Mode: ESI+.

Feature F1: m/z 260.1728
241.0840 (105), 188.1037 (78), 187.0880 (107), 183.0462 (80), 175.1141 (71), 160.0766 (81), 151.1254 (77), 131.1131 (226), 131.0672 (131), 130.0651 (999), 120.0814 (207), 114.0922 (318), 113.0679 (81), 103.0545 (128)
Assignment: By mass alone: 120.0814 C8H10N+, 114.0922 C6H12NO+. No confident formula. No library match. Elutes at 2.3 min.

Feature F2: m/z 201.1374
168.0513 (64), 157.0763 (101, C10H9N2+), 157.0544 (47), 144.0830 (129), 143.0672 (72), 141.0384 (53), 140.0734 (47), 131.0643 (240), 130.0646 (999, C9H8N+), 130.0357 (64), 129.0484 (44), 119.0597 (53, C7H7N2+), 103.0476 (43), 100.0731 (382)
Assignment: Best ion formula, uncertain: C13H17N2+. Elutes at 2.3 min.

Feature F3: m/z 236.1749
236.1757 (999, C13H22N3O+ (precursor)), 219.1514 (81), 191.1534 (329, C12H19N2+), 165.1389 (111, C10H17N2+), 164.1316 (86), 163.1212 (736, C10H15N2+), 151.1209 (115), 149.1036 (109), 123.0928 (80, C7H11N2+), 111.0913 (640, C6H11N2+), 110.0834 (497), 109.0746 (500, C6H9N2+), 96.0722 (73), 95.0634 (92)
Assignment: Best ion formula, uncertain: C13H22N3O+. Elutes at 2.3 min.

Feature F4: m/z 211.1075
211.1049 (202, C10H15N2O3+ (precursor)), 196.0828 (226), 166.0845 (210, C9H12NO2+), 165.1223 (128), 152.0742 (353), 151.1215 (169), 151.0798 (212), 137.0697 (143, C7H9N2O+), 136.0595 (192), 135.0641 (135), 134.0596 (999, C8H8NO+), 124.0741 (237, C7H10NO+), 109.0795 (146), 106.0687 (165)
Assignment: Best ion formula, uncertain: C10H15N2O3+. Elutes at 2.5 min.

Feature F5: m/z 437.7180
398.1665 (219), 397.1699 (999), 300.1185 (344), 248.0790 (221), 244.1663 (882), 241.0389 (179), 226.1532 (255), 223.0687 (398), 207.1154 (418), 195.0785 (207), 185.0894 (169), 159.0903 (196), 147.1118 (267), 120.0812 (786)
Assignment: By mass alone: 147.1118 C6H15N2O2+, 120.0812 C8H10N+. No confident formula. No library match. Elutes at 2.5 min.

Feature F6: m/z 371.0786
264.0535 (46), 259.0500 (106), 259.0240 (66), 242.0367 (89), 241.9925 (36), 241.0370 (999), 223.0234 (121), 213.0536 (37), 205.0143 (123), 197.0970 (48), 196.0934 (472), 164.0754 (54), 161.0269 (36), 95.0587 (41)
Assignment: Tentative formulas, best first: C17H15N4O4S+, score 0.12. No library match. Elutes at 2.6 min.

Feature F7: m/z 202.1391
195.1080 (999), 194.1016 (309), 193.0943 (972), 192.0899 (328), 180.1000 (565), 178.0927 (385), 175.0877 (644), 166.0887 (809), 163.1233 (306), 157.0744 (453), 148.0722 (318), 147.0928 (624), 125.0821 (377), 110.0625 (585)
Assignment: No confident formula. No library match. Elutes at 2.7 min.

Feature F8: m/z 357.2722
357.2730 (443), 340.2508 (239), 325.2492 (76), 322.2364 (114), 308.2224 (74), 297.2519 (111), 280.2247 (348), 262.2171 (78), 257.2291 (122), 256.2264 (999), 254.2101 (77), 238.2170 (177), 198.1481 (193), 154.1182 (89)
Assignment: Mass differences fit H2O + NH3 to 322.2364, C2H4O2 to 297.2519. Tentative formulas, best first: C19H37N2O4+, score 0.40. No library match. Elutes at 2.9 min.

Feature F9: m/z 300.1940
300.1941 (809, C19H26NO2+ (precursor)), 282.1839 (206, C19H24NO+), 222.1214 (58), 186.1284 (123, C13H16N+), 179.0268 (78), 172.1079 (97), 158.1000 (65), 157.0985 (80), 149.0961 (62, C10H13O+), 146.0965 (114, C10H12N+), 135.0975 (57), 134.0972 (214, C9H12N+), 121.0820 (99), 120.0792 (999, C8H10N+)
Assignment: Best ion formula, uncertain: C19H26NO2+. Elutes at 3.0 min.

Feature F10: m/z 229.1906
187.1794 (104, C10H23N2O+), 185.1061 (145), 182.0809 (87), 170.1023 (95), 170.0740 (120), 158.0826 (78), 156.1389 (223, C9H18NO+), 146.1049 (101), 145.1350 (356), 145.1153 (150), 143.0757 (93), 129.1108 (299), 128.1079 (999, C7H14NO+), 102.0947 (97)
Assignment: Ion C12H25N2O2+, likely [M+H]+ of C12H24N2O2; structure open. Elutes at 3.1 min.
Structure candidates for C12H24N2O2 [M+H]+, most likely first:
CCCCC(=O)NCCCCCNC(C)=O (in silico): 0.12
CC(=O)NCCCCCNC(=O)CC(C)C (in silico): 0.05
something else: 0.83

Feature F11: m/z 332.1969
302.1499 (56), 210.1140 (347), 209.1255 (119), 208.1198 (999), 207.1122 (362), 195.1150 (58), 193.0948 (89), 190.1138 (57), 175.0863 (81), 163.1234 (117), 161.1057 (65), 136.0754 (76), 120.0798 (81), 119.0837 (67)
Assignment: Tentative formulas, best first: C18H26N3O3+, score 0.09. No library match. Elutes at 3.1 min.

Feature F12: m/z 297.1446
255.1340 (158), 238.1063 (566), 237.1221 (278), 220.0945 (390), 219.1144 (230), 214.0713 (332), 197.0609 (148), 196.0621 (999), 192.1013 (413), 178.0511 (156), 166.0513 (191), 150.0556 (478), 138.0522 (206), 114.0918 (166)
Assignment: Mass differences fit C2H2O to 255.1340. Tentative formulas, best first: C14H21N2O5+, score 0.57. If right, neutral C14H20N2O5, [M+H]+. If C14H21N2O5+: fragments: 255.1340 C12H19N2O4+, 238.1063 C12H16NO4+, 237.1221 C12H17N2O3+, 220.0945 C12H14NO3+, 219.1144 C12H15N2O2+, 214.0713 C9H12NO5+, 197.0609 C13H9O2+, 192.1013 C11H14NO2+, 178.0511 C9H8NO3+, 150.0556 C8H8NO2+, 114.0918 C6H12NO+. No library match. Elutes at 3.1 min.

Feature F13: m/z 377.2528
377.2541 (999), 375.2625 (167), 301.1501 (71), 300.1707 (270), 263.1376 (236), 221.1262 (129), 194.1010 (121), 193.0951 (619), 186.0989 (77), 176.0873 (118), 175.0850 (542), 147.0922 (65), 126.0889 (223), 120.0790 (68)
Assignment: Tentative formulas, best first: C20H33N4O3+, score 0.10. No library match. Elutes at 3.2 min.

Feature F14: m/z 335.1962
211.1200 (92), 210.1124 (999, C11H16NO3+), 209.1267 (971, C11H17N2O2+), 208.1102 (143, C15H14N+), 195.0809 (95), 194.1051 (312), 191.1165 (194, C11H15N2O+), 191.0835 (85, C15H11+), 189.1023 (75, C11H13N2O+), 168.1005 (478, C9H14NO2+), 166.0862 (219, C9H12NO2+), 150.0917 (118, C9H12NO+), 136.0742 (134, C8H10NO+), 108.0806 (154, C7H10N+)
Assignment: Best ion formula, uncertain: C18H27N2O4+. Elutes at 3.2 min.

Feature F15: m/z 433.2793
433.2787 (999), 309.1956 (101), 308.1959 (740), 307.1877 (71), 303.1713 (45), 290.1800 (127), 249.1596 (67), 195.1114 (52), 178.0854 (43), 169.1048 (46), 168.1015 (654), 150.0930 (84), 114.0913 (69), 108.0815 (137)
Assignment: By mass alone: 108.0815 C7H10N+. Tentative formulas, best first: C23H37N4O4+, score 0.10. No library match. Elutes at 3.3 min.

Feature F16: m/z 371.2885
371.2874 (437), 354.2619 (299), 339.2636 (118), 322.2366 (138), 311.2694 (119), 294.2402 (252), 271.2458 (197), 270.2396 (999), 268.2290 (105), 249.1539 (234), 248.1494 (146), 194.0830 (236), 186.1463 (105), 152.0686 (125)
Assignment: Mass differences fit NH3 to 354.2619, CH4O to 339.2636, C2H4O2 to 311.2694. No confident formula. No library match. Elutes at 3.4 min.

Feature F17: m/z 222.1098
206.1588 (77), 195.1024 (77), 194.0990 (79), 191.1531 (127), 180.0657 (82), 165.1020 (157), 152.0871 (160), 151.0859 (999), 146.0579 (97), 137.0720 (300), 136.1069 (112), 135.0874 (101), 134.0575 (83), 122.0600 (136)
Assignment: Best ion formula, uncertain: C12H16NO3+. This scan alone may not settle the call. Much of the strong signal is not assigned to this ion. Elutes at 3.5 min.

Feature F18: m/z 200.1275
200.1306 (118), 170.0921 (38), 144.0820 (133), 132.0765 (36), 127.0943 (128), 126.0910 (999, C7H12NO+), 117.0716 (76), 109.0625 (42), 101.0767 (45), 100.0766 (142, C5H10NO+), 98.0934 (174), 98.0685 (46), 97.0652 (51, C6H9O+), 95.0778 (37)
Assignment: Best ion formula, uncertain: C10H18NO3+. Elutes at 3.5 min.

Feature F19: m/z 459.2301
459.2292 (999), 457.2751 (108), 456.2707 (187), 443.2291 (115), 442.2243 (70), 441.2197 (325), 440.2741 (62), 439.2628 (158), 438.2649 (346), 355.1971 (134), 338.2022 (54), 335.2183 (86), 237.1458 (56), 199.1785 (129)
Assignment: Mass differences fit H2O to 441.2197. No confident formula. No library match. Elutes at 3.5 min.

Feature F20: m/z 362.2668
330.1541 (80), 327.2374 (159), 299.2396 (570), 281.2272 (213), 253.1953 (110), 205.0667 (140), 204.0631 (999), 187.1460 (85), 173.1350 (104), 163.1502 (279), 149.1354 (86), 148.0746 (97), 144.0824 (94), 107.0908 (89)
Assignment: Best ion formula, uncertain: C22H36NO3+. Much of the strong signal is not assigned to this ion. Elutes at 3.6 min.

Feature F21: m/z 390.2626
343.2255 (428, C22H31O3+), 325.2156 (161, C22H29O2+), 316.2321 (139), 315.2330 (724, C21H31O2+), 298.2245 (278), 297.2195 (999, C21H29O+), 279.2064 (173), 269.1915 (303, C19H25O+), 255.2090 (171, C19H27+), 239.1795 (124, C18H23+), 227.1800 (196, C17H23+), 203.1394 (110), 187.1495 (119, C14H19+), 173.1295 (205)
Assignment: Best ion formula, uncertain: C23H36NO4+. Elutes at 3.6 min.

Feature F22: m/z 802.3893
530.2778 (537), 529.2759 (955), 432.2237 (218), 412.1952 (656), 373.1734 (350), 315.1460 (184), 301.1502 (171), 285.1393 (158), 284.1414 (999), 274.1218 (322), 256.1467 (513), 246.1399 (395), 229.1192 (363), 228.1341 (244, C10H18N3O3+)
Assignment: Ion C40H52N9O9+, likely [M+H]+ of C40H51N9O9; structure open. Elutes at 3.8 min.
Structure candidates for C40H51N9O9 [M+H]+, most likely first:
CC(C)C(NC(=O)C(CCC(N)=O)NC(=O)C(Cc1c[nH]c2ccccc12)NC(=O)C1CCCN1C(=O)C(Cc1c[nH]c2ccccc12)NC(=O)C(N)CO)C(=O)O (in silico): 0.18
something else: 0.82

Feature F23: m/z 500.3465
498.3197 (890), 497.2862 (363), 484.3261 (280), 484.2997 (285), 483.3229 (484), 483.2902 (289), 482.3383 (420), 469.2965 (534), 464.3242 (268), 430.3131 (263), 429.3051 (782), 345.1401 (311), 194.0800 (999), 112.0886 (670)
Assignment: Mass differences fit NH3 to 483.3229, H2O to 482.3383, 2 H2O to 464.3242. No confident formula. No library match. Elutes at 3.9 min.

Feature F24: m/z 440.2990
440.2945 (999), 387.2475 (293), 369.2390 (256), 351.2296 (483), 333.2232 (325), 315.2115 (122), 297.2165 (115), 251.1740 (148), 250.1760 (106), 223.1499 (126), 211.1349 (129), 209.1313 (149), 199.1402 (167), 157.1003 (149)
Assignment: No confident formula. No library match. Elutes at 3.9 min.

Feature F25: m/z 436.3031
434.2216 (413), 418.2691 (845), 416.2393 (392), 400.2823 (999, C25H38NO3+), 390.3021 (745, C24H40NO3+), 383.2578 (405, C25H35O3+), 365.2434 (435, C25H33O2+), 355.2562 (410), 354.2522 (419), 353.2484 (481, C24H33O2+), 211.1431 (456), 157.0968 (365), 152.0733 (570), 147.1141 (448)
Assignment: Best ion formula, uncertain: C25H42NO5+. Elutes at 4.0 min.

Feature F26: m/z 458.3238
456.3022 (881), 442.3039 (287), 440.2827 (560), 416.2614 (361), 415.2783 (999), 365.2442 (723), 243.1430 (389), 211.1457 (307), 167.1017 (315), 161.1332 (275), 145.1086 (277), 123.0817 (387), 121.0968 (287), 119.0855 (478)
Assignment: By mass alone: 161.1332 C12H17+, 123.0817 C8H11O+, 119.0855 C9H11+. No confident formula. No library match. Elutes at 4.1 min.

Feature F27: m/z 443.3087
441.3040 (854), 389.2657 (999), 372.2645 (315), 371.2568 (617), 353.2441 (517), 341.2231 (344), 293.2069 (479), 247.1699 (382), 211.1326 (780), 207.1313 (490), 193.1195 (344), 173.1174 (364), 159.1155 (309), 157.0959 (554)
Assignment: No confident formula. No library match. Elutes at 4.1 min.

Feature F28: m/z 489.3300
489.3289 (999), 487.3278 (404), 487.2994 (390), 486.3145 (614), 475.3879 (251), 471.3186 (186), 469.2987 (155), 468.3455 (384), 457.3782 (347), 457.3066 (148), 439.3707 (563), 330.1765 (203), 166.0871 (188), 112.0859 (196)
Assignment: Mass differences fit H2O to 471.3186, CH4O to 457.3066. No confident formula. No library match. Elutes at 4.1 min.

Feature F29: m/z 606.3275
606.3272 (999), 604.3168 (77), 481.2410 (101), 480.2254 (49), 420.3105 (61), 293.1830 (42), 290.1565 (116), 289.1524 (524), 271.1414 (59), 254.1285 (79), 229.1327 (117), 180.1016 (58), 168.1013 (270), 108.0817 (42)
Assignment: By mass alone: 108.0817 C7H10N+. No confident formula. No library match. Elutes at 4.2 min.

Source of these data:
Source given for the study: animalia
Instrument: maXis
Preparation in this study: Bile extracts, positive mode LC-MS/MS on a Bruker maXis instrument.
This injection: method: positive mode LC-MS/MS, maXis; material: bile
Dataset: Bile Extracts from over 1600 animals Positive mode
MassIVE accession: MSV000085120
